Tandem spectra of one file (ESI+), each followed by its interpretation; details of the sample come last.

{"Spectrum": "F1", "Pepmass": 397.2187, "m_z": [110.071, 178.132, 223.154, 224.158, 95.060, 251.148, 111.075, 147.074, 130.050, 120.080, 86.094, 206.125, 83.060, 166.087, 93.044, 84.085, 209.101, 156.073], "intensity": [1000, 531, 482, 172, 136, 123, 118, 103, 81, 80, 79, 79, 77, 75, 68, 61, 61, 60], "annotation": ["C5H8N3+", "", "", "", "C5H7N2+", "C12H19N4O2+ loss of C5H10N2O3", "", "", "C5H8NO3+", "C8H10N+", "", "C6H16N5O3+ loss of C11H13NO2", "C4H7N2+", "C9H12NO2+", "C5H5N2+", "", "C9H13N4O2+ loss of C8H16N2O3", ""]}
[M+H]+ of C17H28N6O5; a weak lead is CC(C)CC(NC(=O)C(N)Cc1cnc[nH]1)C(=O)NC(CCC(N)=O)C(=O)O or something close to it. Likely class: Polypeptides. It comes off at 0.5 min.
Structure candidates for C17H28N6O5 [M+H]+, most likely first: CC(C)CC(NC(=O)C(N)Cc1cnc[nH]1)C(=O)NC(CCC(N)=O)C(=O)O (0.09); CCC(C)C(NC(=O)C(N)Cc1cnc[nH]1)C(=O)NC(CCC(N)=O)C(=O)O (0.04); not listed (0.87)

{"Spectrum": "F2", "Pepmass": 446.2427, "m_z": [244.164, 147.111, 175.091, 130.085, 104.051, 129.102, 226.154, 315.200, 235.120, 141.101, 130.068, 84.079, 86.095, 120.077, 110.069, 245.168, 148.062, 127.087], "intensity": [1000, 470, 325, 293, 285, 274, 269, 202, 186, 174, 159, 153, 151, 145, 141, 141, 119, 116], "annotation": ["C11H22N3O3+", "C6H15N2O2+", "", "C6H12NO2+", "", "C6H13N2O+", "C11H20N3O2+", "", "", "C7H13N2O+", "C6H12NS+", "C5H10N+", "C5H12N+", "C3H10N3O2+", "", "", "C6H6N5+", "C6H11N2O+"]}
Tentative composition C19H36N5O5S+. It comes off at 0.5 min.
Structure candidates for C19H35N5O5S [M+H]+, most likely first: CSCCC(NC(=O)C(C)N)C(=O)N1CCCC1C(=O)NC(CCCCN)C(=O)O (in silico) (0.08); CC(C)C(NC(=O)C(N)CS)C(=O)N1CCCC1C(=O)NC(CCCCN)C(=O)O (in silico) (0.03); not listed (0.89)

{"Spectrum": "F3", "Pepmass": 328.1383, "m_z": [120.080, 166.085, 131.048, 132.079, 216.105, 86.094, 116.085, 210.089, 103.054, 78.044, 105.068, 292.111, 162.091, 174.090, 98.890, 106.070, 107.052, 124.086], "intensity": [1000, 219, 130, 100, 97, 94, 81, 81, 79, 77, 76, 76, 74, 74, 71, 67, 65, 65], "annotation": ["C8H10N+", "C9H12NO2+ loss of C6H10O5", "C9H7O+ loss of C6H15NO6", "C9H10N+ loss of C6H12O7", "", "", "", "C14H12NO+ loss of CH10O6", "C8H7+", "", "", "", "C10H12NO+ loss of C5H10O6", "C11H12NO+ loss of C4H10O6", "", "", "", ""]}
Tentative composition C15H22NO7+. Likely class: Carboxylic acids and derivatives. It comes off at 0.8 min.

{"Spectrum": "F4", "Pepmass": 626.3276, "m_z": [273.134, 183.147, 211.142, 301.128, 398.177, 116.070, 326.213, 274.134, 302.137, 184.150, 229.155, 283.103, 206.054, 327.203, 130.102, 114.057, 321.011, 508.786], "intensity": [1000, 569, 453, 419, 251, 236, 230, 195, 192, 180, 163, 152, 144, 134, 114, 112, 103, 102], "annotation": ["", "", "", "", "C15H24N7O6+", "C5H10NO2+", "", "", "", "", "C11H21N2O3+", "C11H15N4O5+", "", "C15H27N4O4+", "", "", "", ""]}
Likely formula C31H43N7O7 ([M+H]+, ion C31H44N7O7+). This scan alone may not settle the call. It comes off at 4.9 min.

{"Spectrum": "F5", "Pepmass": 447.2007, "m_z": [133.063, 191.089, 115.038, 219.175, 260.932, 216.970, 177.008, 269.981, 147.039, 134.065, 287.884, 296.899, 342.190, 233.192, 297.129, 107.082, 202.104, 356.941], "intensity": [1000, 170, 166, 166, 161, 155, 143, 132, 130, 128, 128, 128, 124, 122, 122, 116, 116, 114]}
Tentative composition C24H31O8+. Some main peaks are unassigned, so the spectrum may be mixed. It comes off at 5.4 min.

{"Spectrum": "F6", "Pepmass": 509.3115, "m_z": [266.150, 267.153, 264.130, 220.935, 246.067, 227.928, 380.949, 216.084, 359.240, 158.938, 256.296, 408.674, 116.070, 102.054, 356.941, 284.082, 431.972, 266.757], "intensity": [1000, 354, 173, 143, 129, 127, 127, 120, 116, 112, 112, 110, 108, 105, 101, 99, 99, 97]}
Tentative composition C32H42N2NaO2+. This scan alone may not settle the call. It comes off at 5.5 min.

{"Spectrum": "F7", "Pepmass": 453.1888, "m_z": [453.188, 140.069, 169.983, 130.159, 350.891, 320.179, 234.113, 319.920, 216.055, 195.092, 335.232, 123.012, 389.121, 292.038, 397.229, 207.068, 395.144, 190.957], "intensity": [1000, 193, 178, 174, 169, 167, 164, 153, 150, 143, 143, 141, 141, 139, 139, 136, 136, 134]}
Tentative composition C24H30NaO7+. Another ion of the same compound would help confirm this. Some main peaks are unassigned, so the spectrum may be mixed. It comes off at 5.8 min.

{"Spectrum": "F8", "Pepmass": 846.4417, "m_z": [437.193, 415.214, 119.083, 438.198, 175.125, 162.051, 432.244, 514.245, 416.218, 391.891, 568.959, 440.880, 491.145, 665.884, 700.050, 133.060, 245.118, 423.221], "intensity": [1000, 162, 141, 132, 113, 87, 87, 82, 79, 76, 75, 74, 73, 70, 70, 68, 68, 68], "annotation": ["C26H29O6+", "C17H35O11+", "", "", "", "", "C17H38NO11+", "C28H36NO8+", "", "", "", "", "", "", "", "", "C15H17O3+", "C19H35O10+"]}
Tentative composition C48H64NO12+. Another ion of the same compound would help confirm this. It comes off at 6.2 min.

{"Spectrum": "F9", "Pepmass": 565.3761, "m_z": [294.182, 295.187, 292.163, 372.108, 187.141, 273.199, 310.178, 355.262, 136.074, 236.957, 296.133, 177.032, 163.914, 312.261, 223.056, 296.256, 149.011, 294.797], "intensity": [1000, 222, 184, 147, 131, 123, 123, 123, 121, 117, 115, 113, 111, 111, 103, 103, 101, 101], "annotation": ["C18H25NNaO+", "", "", "", "", "", "", "", "C8H10NO+", "", "", "", "", "", "", "", "", ""]}
Tentative composition C36H50N2NaO2+. Another ion of the same compound would help confirm this. It comes off at 6.3 min.

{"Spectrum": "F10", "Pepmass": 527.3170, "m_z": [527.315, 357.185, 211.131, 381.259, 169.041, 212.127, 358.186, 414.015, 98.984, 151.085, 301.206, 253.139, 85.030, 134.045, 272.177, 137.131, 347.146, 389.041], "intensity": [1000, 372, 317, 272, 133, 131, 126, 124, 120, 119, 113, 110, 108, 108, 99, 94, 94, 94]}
Tentative composition C26H48NaO9+. This scan alone may not settle the call. It comes off at 7.4 min.

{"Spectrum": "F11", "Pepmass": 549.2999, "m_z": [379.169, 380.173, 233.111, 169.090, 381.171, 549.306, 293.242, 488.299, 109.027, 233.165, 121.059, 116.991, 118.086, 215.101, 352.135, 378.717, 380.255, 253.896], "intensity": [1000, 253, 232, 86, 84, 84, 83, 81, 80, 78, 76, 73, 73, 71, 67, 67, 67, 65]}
Small ions: 118.086 C5H12NO2+. Formula candidates: C29H45N2O6S+ (84% of fragment height). It comes off at 7.5 min.

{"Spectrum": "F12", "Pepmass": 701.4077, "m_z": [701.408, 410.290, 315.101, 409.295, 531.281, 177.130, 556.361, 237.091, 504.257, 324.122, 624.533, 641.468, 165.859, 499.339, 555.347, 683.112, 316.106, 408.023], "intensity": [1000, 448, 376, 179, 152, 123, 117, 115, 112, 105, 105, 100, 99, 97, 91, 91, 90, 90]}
Tentative composition C34H62NaO13+. It comes off at 7.5 min.

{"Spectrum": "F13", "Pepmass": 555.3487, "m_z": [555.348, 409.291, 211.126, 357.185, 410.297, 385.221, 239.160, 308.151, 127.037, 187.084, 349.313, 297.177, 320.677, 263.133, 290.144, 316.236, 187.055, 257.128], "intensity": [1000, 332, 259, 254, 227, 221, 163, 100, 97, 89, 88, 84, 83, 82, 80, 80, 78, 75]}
Tentative composition C28H52NaO9+. This scan alone may not settle the call. It comes off at 8.1 min.

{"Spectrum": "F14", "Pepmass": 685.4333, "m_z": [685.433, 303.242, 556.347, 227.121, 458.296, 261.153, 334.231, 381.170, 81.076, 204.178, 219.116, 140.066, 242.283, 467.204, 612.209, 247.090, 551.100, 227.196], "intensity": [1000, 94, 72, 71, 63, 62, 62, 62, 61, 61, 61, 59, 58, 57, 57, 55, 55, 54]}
Ion formula C42H63NaO4P+; adduct and structure open. Another ion of the same compound would help confirm this. It comes off at 8.2 min.

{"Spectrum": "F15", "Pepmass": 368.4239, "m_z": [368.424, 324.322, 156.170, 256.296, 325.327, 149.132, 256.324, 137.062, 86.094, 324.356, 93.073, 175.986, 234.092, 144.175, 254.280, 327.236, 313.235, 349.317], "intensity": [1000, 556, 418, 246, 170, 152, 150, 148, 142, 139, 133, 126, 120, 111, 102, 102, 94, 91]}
Tentative composition C25H54N+. Some main peaks are unassigned, so the spectrum may be mixed. It comes off at 8.3 min.

{"Spectrum": "F16", "Pepmass": 475.2973, "m_z": [251.045, 307.106, 363.168, 308.110, 147.112, 138.099, 364.174, 435.236, 252.048, 173.064, 244.169, 419.350, 134.168, 419.236, 283.243, 107.048, 260.971, 190.143], "intensity": [1000, 789, 601, 347, 197, 186, 176, 159, 157, 153, 151, 142, 136, 132, 128, 125, 121, 115], "annotation": ["C12H12O4P+", "C16H20O4P+ loss of C12H24", "C20H28O4P+ loss of C8H16", "", "", "", "", "", "", "", "", "", "", "C24H36O4P+ loss of C4H8", "C21H31+ loss of C7H13O4P", "C7H7O+", "", ""]}
Likely formula C28H43O4P ([M+H]+, ion C28H44O4P+). Likely class: Organic phosphoric acids and derivatives. It comes off at 8.4 min.
Structure candidates for C28H43O4P [M+H]+, most likely first: CC(C)(C)CC(C)(C)c1ccc(OP(=O)(O)Oc2ccc(C(C)(C)CC(C)(C)C)cc2)cc1 (0.20); bis(4-tert-butylphenyl) 2-ethylhexyl phosphate, CCCCC(CC)COP(=O)(Oc1ccc(C(C)(C)C)cc1)Oc1ccc(C(C)(C)C)cc1 (0.11); bis(2,4-ditert-butylphenyl) hydrogen phosphate, CC(C)(C)c1ccc(OP(=O)(O)Oc2ccc(C(C)(C)C)cc2C(C)(C)C)c(C(C)(C)C)c1 (0.09); bis(4-octylphenyl) hydrogen phosphate, CCCCCCCCc1ccc(OP(=O)(O)Oc2ccc(CCCCCCCC)cc2)cc1 (0.05); not listed (0.55)

{"Spectrum": "F17", "Pepmass": 683.5401, "m_z": [353.264, 354.267, 353.314], "intensity": [1000, 213, 52], "annotation": ["C19H38NaO4+", "", ""]}
Ion formula C38H76NaO8+; adduct and structure open. This scan alone may not settle the call. It comes off at 8.4 min.

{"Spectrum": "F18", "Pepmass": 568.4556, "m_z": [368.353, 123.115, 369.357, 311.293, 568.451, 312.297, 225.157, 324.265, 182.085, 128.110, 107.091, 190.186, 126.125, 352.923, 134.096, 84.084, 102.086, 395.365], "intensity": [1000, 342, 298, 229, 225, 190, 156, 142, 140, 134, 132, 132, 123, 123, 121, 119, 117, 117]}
Tentative composition C33H62NO6+. This scan alone may not settle the call. It comes off at 8.5 min.

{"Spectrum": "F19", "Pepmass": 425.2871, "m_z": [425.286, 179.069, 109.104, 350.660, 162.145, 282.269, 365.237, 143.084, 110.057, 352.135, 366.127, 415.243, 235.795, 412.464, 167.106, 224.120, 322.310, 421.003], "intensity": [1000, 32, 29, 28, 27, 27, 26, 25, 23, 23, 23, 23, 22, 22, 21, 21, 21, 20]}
Tentative composition C22H42NaO6+. This scan alone may not settle the call. It comes off at 8.6 min.

{"Spectrum": "F20", "Pepmass": 420.3323, "m_z": [171.136, 153.056, 101.064, 201.124, 224.156, 113.017, 220.180, 191.034, 145.053, 128.951, 172.143, 316.094, 140.071, 172.066, 373.232, 154.059, 124.112, 309.240], "intensity": [1000, 147, 117, 77, 77, 72, 69, 64, 63, 61, 56, 53, 50, 50, 50, 49, 43, 43], "annotation": ["C10H19O2+", "", "", "", "", "", "", "", "", "", "", "", "", "", "", "", "", "C19H33O3+ loss of C3H13NO3"]}
[M+NH4]+ of C22H42O6; a weak lead is Triethylene glycol bis(2-ethylhexanoate), CCCCC(CC)C(=O)OCCOCCOCCOC(=O)C(CC)CCCC or something close to it. This scan alone may not settle the call. It comes off at 8.6 min.

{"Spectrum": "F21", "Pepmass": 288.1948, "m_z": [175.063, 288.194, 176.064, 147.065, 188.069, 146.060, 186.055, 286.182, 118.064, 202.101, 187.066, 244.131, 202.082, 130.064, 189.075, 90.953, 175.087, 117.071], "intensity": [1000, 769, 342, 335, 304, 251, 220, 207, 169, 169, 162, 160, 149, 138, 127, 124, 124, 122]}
Ion formula C18H26NO2+; adduct and structure open. It comes off at 8.7 min.

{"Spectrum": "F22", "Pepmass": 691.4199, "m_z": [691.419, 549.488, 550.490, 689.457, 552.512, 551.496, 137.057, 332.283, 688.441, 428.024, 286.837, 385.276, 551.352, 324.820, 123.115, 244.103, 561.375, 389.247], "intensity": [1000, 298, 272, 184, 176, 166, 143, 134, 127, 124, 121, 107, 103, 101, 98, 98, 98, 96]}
Tentative composition C40H60NaO8+. Another ion of the same compound would help confirm this. Some main peaks are unassigned, so the spectrum may be mixed. It comes off at 9.3 min.

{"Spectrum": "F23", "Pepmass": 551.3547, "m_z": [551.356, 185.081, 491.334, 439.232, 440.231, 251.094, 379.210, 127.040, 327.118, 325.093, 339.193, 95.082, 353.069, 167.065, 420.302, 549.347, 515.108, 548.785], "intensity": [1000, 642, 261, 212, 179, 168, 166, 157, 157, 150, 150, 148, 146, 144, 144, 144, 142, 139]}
Tentative composition C29H52NaO8+. This scan alone may not settle the call. It comes off at 9.4 min.

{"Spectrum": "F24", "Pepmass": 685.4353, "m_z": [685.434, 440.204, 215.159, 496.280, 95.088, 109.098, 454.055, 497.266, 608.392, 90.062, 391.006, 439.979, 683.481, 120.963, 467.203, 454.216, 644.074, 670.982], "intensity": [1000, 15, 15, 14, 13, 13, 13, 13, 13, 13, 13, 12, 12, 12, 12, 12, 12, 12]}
Ion formula C42H63NaO4P+; adduct and structure open. Another ion of the same compound would help confirm this. It comes off at 9.5 min.

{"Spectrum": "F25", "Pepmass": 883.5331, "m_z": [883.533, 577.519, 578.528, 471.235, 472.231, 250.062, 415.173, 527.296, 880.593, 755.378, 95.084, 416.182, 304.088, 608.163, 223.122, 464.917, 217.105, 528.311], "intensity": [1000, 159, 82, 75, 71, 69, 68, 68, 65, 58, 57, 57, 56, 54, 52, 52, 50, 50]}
A weak lead: PI 36:3, C45H81O13P, [M+Na]+. Another ion of the same compound would help confirm this. It comes off at 9.5 min.

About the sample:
Sample origin: Pseudomonas aeruginosa
Instrument: maXis
Preparation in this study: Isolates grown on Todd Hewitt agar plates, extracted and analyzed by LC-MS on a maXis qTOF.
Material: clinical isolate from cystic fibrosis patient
Medium: Todd Hewitt agar
Title: CF Strains Todd Hewitt Agar
Tags: Cystic fibrosis, bacterial isolates
Accession: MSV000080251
